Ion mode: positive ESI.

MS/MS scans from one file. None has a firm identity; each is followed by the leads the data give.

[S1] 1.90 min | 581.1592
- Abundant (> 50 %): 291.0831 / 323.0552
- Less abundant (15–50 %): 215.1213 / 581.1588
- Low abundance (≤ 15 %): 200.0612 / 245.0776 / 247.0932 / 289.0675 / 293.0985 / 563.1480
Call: The ion at 291.0831 would be the monomer if this is a proton-bound dimer. Tentative formulas, best first: C29H29N2O9S+ 0.51. If right, neutral C29H28N2O9S, [M+H]+. Assuming C29H29N2O9S+: main product ions: 247.0932 C9H15N2O6+, 245.0776 C9H13N2O6+, 215.1213 C10H19N2OS+. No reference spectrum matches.

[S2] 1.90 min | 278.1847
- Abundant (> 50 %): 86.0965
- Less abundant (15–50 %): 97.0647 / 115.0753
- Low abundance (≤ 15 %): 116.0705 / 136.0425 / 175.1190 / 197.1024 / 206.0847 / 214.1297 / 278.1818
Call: Low-mass fragments fit 116.0705 C5H10NO2+, 115.0753 C6H11O2+, 97.0647 C6H9O+, 86.0965 C5H12N+. No formula scored well. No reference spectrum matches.

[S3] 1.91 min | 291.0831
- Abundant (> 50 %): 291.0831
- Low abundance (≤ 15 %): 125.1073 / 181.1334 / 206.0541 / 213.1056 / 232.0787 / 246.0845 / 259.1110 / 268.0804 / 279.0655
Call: No formula scored well. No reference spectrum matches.
